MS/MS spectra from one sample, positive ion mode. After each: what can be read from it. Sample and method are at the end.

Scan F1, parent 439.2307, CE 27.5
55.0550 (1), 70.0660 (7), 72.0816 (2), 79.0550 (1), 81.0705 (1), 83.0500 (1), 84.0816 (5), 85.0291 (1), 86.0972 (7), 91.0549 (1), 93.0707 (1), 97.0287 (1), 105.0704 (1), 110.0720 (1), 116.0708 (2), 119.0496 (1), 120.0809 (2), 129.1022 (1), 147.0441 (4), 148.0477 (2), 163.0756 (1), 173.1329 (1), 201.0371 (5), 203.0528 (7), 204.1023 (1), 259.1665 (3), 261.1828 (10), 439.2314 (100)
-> By mass alone: 173.1329 C13H17+, 129.1022 C6H13N2O+, 120.0809 C8H10N+, 116.0708 C5H10NO2+, 110.0720 C5H8N3+, 105.0704 C8H9+, 97.0287 C5H5O2+, 91.0549 C7H7+, 85.0291 C4H5O2+, 81.0705 C6H9+.

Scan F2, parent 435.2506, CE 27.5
55.0552 (18, C4H7+), 57.0343 (12, C3H5O+), 57.0708 (7, C4H9+), 67.0551 (62, C5H7+), 69.0707 (25, C5H9+), 79.0549 (25, C6H7+), 81.0706 (74, C6H9+), 83.0863 (16, C6H11+), 91.0546 (11, C7H7+), 93.0704 (16, C7H9+), 95.0862 (65, C7H11+), 98.9847 (100, H4O4P+), 105.0703 (12, C8H9+), 107.0860 (15, C8H11+), 109.1016 (34, C8H13+), 119.0857 (9, C9H11+), 121.1013 (15, C9H13+), 123.1177 (14, C9H15+), 133.1013 (11, C10H13+), 135.1169 (9, C10H15+), 155.0105 (85, C3H8O5P+), 161.1332 (8, C12H17+), 173.0212 (11, C3H10O6P+), 175.0450 (18), 245.2263 (28, C18H29+), 263.2368 (67, C18H31O+), 301.2010 (10), 337.2741 (80, C21H37O3+ loss of H3PO4)
-> Tentatively the lipid LPA 18:2 (C21H39O7P, [M+H]+). Estimated probability 0.51.

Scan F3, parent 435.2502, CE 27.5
55.0551 (19, C4H7+), 57.0345 (13, C3H5O+), 67.0551 (54, C5H7+), 69.0708 (23, C5H9+), 79.0549 (16, C6H7+), 81.0706 (60, C6H9+), 83.0862 (15, C6H11+), 91.0548 (16, C7H7+), 93.0705 (17, C7H9+), 95.0861 (59, C7H11+), 98.9847 (83, H4O4P+), 105.0704 (11, C8H9+), 107.0860 (12, C8H11+), 109.1017 (28, C8H13+), 119.0194 (18), 119.0859 (9, C9H11+), 121.1016 (14, C9H13+), 133.0349 (18), 145.0347 (11), 155.0105 (70, C3H8O5P+), 173.0212 (9, C3H10O6P+), 175.0453 (100), 245.2261 (21, C18H29+), 263.2373 (52, C18H31O+), 301.2012 (81), 337.2737 (65, C21H37O3+ loss of H3PO4), 342.2275 (10), 375.2384 (10)
-> Ion formula C21H40O7P+; adduct and structure open. Class: Glycerophospholipids. Estimated probability 1.00.

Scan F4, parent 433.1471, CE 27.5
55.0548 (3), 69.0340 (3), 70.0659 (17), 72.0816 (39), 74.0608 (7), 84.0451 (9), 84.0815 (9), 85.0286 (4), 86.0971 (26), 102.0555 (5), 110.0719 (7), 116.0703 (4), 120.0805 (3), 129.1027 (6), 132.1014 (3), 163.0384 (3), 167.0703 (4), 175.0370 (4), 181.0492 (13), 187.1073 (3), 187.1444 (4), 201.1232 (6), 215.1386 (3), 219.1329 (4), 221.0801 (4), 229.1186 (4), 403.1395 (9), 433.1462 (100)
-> By mass alone: 129.1027 C6H13N2O+, 110.0719 C5H8N3+, 102.0555 C4H8NO2+, 86.0971 C5H12N+, 85.0286 C4H5O2+, 84.0815 C5H10N+, 69.0340 C4H5O+, 55.0548 C4H7+.

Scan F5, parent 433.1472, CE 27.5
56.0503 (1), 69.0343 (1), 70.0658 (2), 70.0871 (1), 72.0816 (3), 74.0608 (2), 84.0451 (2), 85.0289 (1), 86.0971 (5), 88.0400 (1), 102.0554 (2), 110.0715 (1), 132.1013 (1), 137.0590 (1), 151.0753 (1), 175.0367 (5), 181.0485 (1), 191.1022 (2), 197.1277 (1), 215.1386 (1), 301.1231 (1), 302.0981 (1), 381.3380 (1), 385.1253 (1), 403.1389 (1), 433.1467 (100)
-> By mass alone: 110.0715 C5H8N3+, 102.0554 C4H8NO2+, 88.0400 C3H6NO2+, 86.0971 C5H12N+, 85.0289 C4H5O2+, 84.0451 C4H6NO+.

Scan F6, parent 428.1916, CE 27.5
69.0342 (1), 69.9627 (1), 72.0816 (10, C4H10N+), 85.0291 (2), 89.0392 (2), 90.0920 (2), 117.0339 (11, C8H5O+), 145.0285 (42, C9H5O2+), 149.0600 (4, C9H9O2+), 177.0547 (100, C10H9O3+), 266.1388 (30, C14H20NO4+)
-> C20H30NO9+; most likely C20H29NO9 as [M+H]+. No structure assigned. Estimated probability 0.86.

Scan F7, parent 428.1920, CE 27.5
69.0343 (3), 70.0660 (8), 72.0815 (2), 84.0814 (3), 85.0292 (5, C4H5O2+), 86.0608 (5), 87.0445 (3), 89.0392 (4, C7H5+), 91.0548 (3), 97.0289 (3), 104.0711 (11), 117.0340 (7, C8H5O+), 119.0496 (3), 121.0651 (3), 135.0442 (11, C8H7O2+), 137.0598 (34, C8H9O2+), 145.0285 (15, C9H5O2+), 147.0443 (5, C9H7O2+), 149.0600 (3), 153.0546 (2), 161.0597 (9, C10H9O2+), 162.0678 (3), 163.0392 (100, C9H7O3+), 177.0549 (9, C10H9O3+), 203.0712 (5, C12H11O3+), 221.0810 (7, C12H13O4+), 266.1025 (9, C13H16NO5+), 345.1343 (5, C19H21O6+ loss of CH9NO3)
-> C20H30NO9+; most likely C20H26O9 as [M+NH4]+. No structure assigned. Estimated probability 0.79.

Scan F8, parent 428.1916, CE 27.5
69.0341 (1), 70.0659 (1), 72.0816 (9, C4H10N+), 85.0292 (3), 86.0605 (1), 87.0447 (1), 89.0392 (3), 90.0919 (1), 97.0288 (1), 104.0711 (2), 117.0339 (14, C8H5O+), 135.0443 (4), 145.0285 (45, C9H5O2+), 149.0600 (5, C9H9O2+), 163.0392 (26, C9H7O3+), 177.0547 (100, C10H9O3+), 266.1036 (2), 266.1387 (22, C14H20NO4+)
-> C20H30NO9+; most likely C20H29NO9 as [M+H]+. No structure assigned. Estimated probability 0.84.

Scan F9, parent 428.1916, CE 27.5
69.0344 (1), 72.0816 (10, C4H10N+), 85.0292 (2), 89.0391 (3), 90.0919 (2), 117.0339 (11, C8H5O+), 145.0285 (45, C9H5O2+), 149.0600 (5, C9H9O2+), 177.0548 (100, C10H9O3+), 178.0583 (1), 266.1389 (28, C14H20NO4+)
-> C20H30NO9+; most likely C20H29NO9 as [M+H]+. No structure assigned. Estimated probability 0.86.

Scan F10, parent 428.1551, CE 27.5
84.0816 (3), 85.0293 (4), 86.0971 (18), 91.0549 (15, C7H7+), 113.0237 (100, C5H5O3+), 119.0495 (10, C8H7O+), 132.1023 (8), 137.0598 (90, C8H9O2+), 154.0863 (32, C8H12NO2+), 163.0394 (3), 177.0553 (4, C10H9O3+), 193.0723 (3), 202.0778 (5), 211.0815 (3), 240.1102 (3), 249.1158 (4), 258.1204 (23), 273.0839 (3), 291.0948 (3), 297.0457 (7), 297.1507 (9), 305.1567 (4), 306.1556 (16), 314.1612 (9, C15H24NO6+), 314.6620 (39), 315.1609 (46), 315.6621 (5), 404.1792 (13)
-> Ion formula probably C19H26NO10+. Estimated probability 0.67.

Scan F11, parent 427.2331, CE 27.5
55.0551 (12, C4H7+), 67.0551 (22, C5H7+), 69.0707 (10, C5H9+), 79.0551 (19, C6H7+), 81.0706 (61, C6H9+), 91.0549 (29, C7H7+), 93.0705 (49, C7H9+), 95.0861 (57, C7H11+), 97.0290 (17, C5H5O2+), 97.0651 (10, C6H9O+), 105.0704 (57, C8H9+), 107.0860 (56, C8H11+), 109.1016 (17, C8H13+), 119.0859 (90, C9H11+), 121.1015 (100, C9H13+), 123.0806 (27, C8H11O+), 129.0549 (15, C6H9O3+), 131.0856 (13, C10H11+), 133.1014 (63, C10H13+), 135.1170 (39, C10H15+), 147.1170 (26, C11H15+), 159.1171 (25, C12H15+), 161.0964 (15, C11H13O+), 161.1327 (49, C12H17+), 189.1639 (96, C14H21+), 193.0711 (25, C7H13O6+), 217.1588 (49, C15H21O+), 235.1689 (13, C15H23O2+)
-> C22H35O8+; most likely C22H34O8 as [M+H]+. No structure assigned. Estimated probability 0.81.

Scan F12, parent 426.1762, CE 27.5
56.0504 (5, C3H6N+), 69.0342 (4, C4H5O+), 70.0660 (24, C4H8N+), 72.0815 (7, C4H10N+), 84.0451 (13, C4H6NO+), 84.0815 (8, C5H10N+), 85.0291 (10, C4H5O2+), 86.0971 (11, C5H12N+), 97.0291 (4), 110.0719 (5), 117.0339 (14, C8H5O+), 120.0807 (5, C8H10N+), 123.0443 (55, C7H7O2+), 124.0760 (21, C7H10NO+), 129.1024 (4), 130.0501 (16, C5H8NO3+), 142.0863 (9, C7H12NO2+), 145.0285 (35, C9H5O2+), 149.0596 (5, C9H9O2+), 150.0782 (4), 163.0393 (4, C9H7O3+), 177.0548 (84, C10H9O3+), 179.0343 (5, C9H7O4+), 192.0655 (20, C10H10NO3+), 209.0269 (8), 246.1129 (18, C14H16NO3+), 264.1232 (100, C14H18NO4+), 426.1730 (14, C20H28NO9+ (precursor))
-> C20H28NO9+; most likely C20H27NO9 as [M+H]+. No structure assigned. Estimated probability 0.82.

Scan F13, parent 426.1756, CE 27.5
69.0344 (2), 70.0660 (16, C4H8N+), 72.0816 (6, C4H10N+), 73.0849 (1), 84.0815 (1), 85.0291 (7, C4H5O2+), 86.0970 (2), 89.0391 (3), 97.0289 (3), 107.0495 (2), 117.0339 (5, C8H5O+), 120.0809 (1), 127.0389 (1), 130.0503 (2), 130.0655 (1), 135.0442 (9, C8H7O2+), 137.0598 (9, C8H9O2+), 138.0632 (3), 145.0285 (11, C9H5O2+), 163.0391 (100, C9H7O3+), 177.0549 (5, C10H9O3+), 232.0965 (2), 245.0640 (1), 264.1219 (2), 310.0793 (2), 325.0916 (3), 409.1477 (10), 426.1737 (14, C20H28NO9+ (precursor))
-> C20H28NO9+; most likely C20H27NO9 as [M+H]+. No structure assigned. Estimated probability 0.76.

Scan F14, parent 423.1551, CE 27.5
57.0341 (3), 70.0659 (7, C4H8N+), 72.0816 (14, C4H10N+), 84.0816 (4, C5H10N+), 86.0972 (7, C5H12N+), 120.0808 (3), 167.0706 (5, C9H11O3+), 179.0701 (2), 262.0262 (4), 264.0433 (8), 274.0501 (3), 276.0663 (7, C17H10NO3+), 278.0437 (3), 290.0457 (7), 292.0640 (4), 293.0695 (4), 302.0451 (5), 304.0616 (11, C18H10NO4+), 307.0612 (4, C18H11O5+), 321.0638 (10, C18H11NO5+•), 322.0720 (3), 332.0555 (10), 333.0699 (3), 336.0868 (20, C19H14NO5+ loss of C4H9NO), 349.0586 (5), 364.0818 (83, C20H14NO6+ loss of C3H9N), 406.1289 (43, C23H20NO6+ loss of NH3), 423.1555 (100, C23H23N2O6+ (precursor))
-> [M+H]+ of C23H22N2O6; a weak lead is COc1cc2c3c(n(CCCCN)c(=O)c2cc1OC)-c1cc2c(cc1C3=O)OCO2 or something close to it. Estimated probability 0.51.
Structure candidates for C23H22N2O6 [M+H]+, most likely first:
  COc1cc2c3c(n(CCCCN)c(=O)c2cc1OC)-c1cc2c(cc1C3=O)OCO2: 39%
  something else: 61%

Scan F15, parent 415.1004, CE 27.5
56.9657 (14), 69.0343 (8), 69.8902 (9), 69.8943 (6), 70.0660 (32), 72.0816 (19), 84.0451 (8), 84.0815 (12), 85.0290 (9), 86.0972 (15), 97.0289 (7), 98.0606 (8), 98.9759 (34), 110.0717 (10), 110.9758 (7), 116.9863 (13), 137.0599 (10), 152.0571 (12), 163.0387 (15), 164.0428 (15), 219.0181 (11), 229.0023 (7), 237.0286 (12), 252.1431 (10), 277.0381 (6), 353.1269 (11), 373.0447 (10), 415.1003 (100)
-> By mass alone: 110.0717 C5H8N3+, 98.0606 C5H8NO+, 97.0289 C5H5O2+, 85.0290 C4H5O2+, 84.0815 C5H10N+.

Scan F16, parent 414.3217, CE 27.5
55.0551 (5, C4H7+), 56.9656 (7), 67.0550 (19, C5H7+), 69.0707 (7, C5H9+), 71.0863 (8, C5H11+), 79.0550 (13, C6H7+), 81.0708 (20, C6H9+), 86.0972 (10, C5H12N+), 91.0547 (31, C7H7+), 93.0706 (15, C7H9+), 95.0861 (14, C7H11+), 104.1074 (9, C5H14NO+), 105.0706 (6, C8H9+), 107.0860 (11, C8H11+), 119.0494 (8, C8H7O+), 119.0859 (100, C9H11+), 121.1015 (11, C9H13+), 135.1172 (8, C10H15+), 137.0599 (100, C8H9O2+), 149.1323 (5, C11H17+), 151.1127 (5, C10H15O+), 152.0705 (7, C8H10NO2+), 154.0865 (31, C8H12NO2+), 159.1172 (6, C12H15+), 179.1434 (11, C12H19O+), 184.0737 (10), 277.2164 (12), 351.2528 (58, C21H35O4+ loss of C2H9NO)
-> Ion formula probably C23H44NO5+. Estimated probability 0.84.

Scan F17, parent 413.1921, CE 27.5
69.0342 (1), 70.0657 (1), 72.0816 (12, C4H10N+), 85.0291 (4), 89.0391 (4), 89.1079 (7, C4H13N2+), 107.0496 (1), 115.0868 (1), 117.0338 (6, C8H5O+), 135.0442 (12, C8H7O2+), 145.0285 (12, C9H5O2+), 163.0390 (100, C9H7O3+), 234.1124 (6, C13H16NO3+), 251.1392 (20, C13H19N2O3+), 396.1639 (1), 413.1918 (25, C19H29N2O8+ (precursor))
-> [M+H]+ of C19H28N2O8; a weak lead is N-caffeoylputrescine glycoside, NCCCCNC(=O)C=Cc1ccc(O)c(OC2OC(CO)C(O)C(O)C2O)c1 or something close to it. Class: Organooxygen compounds. Estimated probability 0.56.
Structure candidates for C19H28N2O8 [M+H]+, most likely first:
  N-caffeoylputrescine glycoside, NCCCCNC(=O)C=Cc1ccc(O)c(OC2OC(CO)C(O)C(O)C2O)c1: 56%
  NCCCCNC(=O)C=Cc1ccc(OC2OC(CO)C(O)C(O)C2O)c(O)c1 (in silico): 5%
  something else: 39%

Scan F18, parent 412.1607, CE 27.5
61.0292 (3), 69.0343 (12, C4H5O+), 70.0660 (12), 72.0816 (5), 81.0342 (8, C5H5O+), 84.0815 (6), 85.0291 (29, C4H5O2+), 86.0971 (9), 87.0084 (7, C3H3O3+), 87.0448 (3), 89.0391 (4), 97.0290 (14, C5H5O2+), 99.0447 (4, C5H7O2+), 105.0188 (9, C3H5O4+), 109.0289 (8, C6H5O2+), 110.0717 (4), 115.0393 (5, C5H7O3+), 117.0339 (5, C8H5O+), 127.0393 (18, C6H7O3+), 129.1024 (3), 133.0499 (5, C5H9O4+), 135.0443 (10, C8H7O2+), 145.0286 (11, C9H5O2+), 145.0497 (14, C6H9O4+), 159.0290 (5, C6H7O5+), 163.0392 (100, C9H7O3+), 177.0548 (4), 231.0499 (6, C9H11O7+)
-> C19H26NO9+; most likely C19H22O9 as [M+NH4]+. No structure assigned. Estimated probability 0.76.

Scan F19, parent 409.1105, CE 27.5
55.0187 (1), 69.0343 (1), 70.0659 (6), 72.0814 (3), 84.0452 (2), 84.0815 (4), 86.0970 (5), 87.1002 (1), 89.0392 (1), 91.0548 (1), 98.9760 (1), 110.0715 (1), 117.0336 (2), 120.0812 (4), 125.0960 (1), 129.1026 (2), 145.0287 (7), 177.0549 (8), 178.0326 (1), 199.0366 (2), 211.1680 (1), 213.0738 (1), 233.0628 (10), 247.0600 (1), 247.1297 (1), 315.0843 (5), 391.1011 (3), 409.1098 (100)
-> Candidate ion formulas, none certain: C15H17N6O8+ (83% of fragment height). Top candidate: [M+H]+ of C15H16N6O8. Assuming C15H17N6O8+: fragments: 391.1011 C15H15N6O7+, 315.0843 C13H11N6O4+, 213.0738 C6H9N6O3+, 177.0549 C10H9O3+, 145.0287 C9H5O2+, 125.0960 C8H13O+, 120.0812 C8H10N+, 117.0336 C8H5O+, 110.0715 C5H8N3+, 91.0548 C7H7+, 89.0392 C7H5+, 86.0970 C5H12N+, 84.0815 C5H10N+, 84.0452 C4H6NO+, 72.0814 C4H10N+, 70.0659 C4H8N+, 69.0343 C4H5O+, 55.0187 C3H3O+. Neutral losses: H2O to 391.1011.

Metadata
Species named by the depositors: Bassia scoparia
MS platform: Q Exactive
Study: Reference metabolome of Bassia scoparia, several tissues, redundant spectra removed
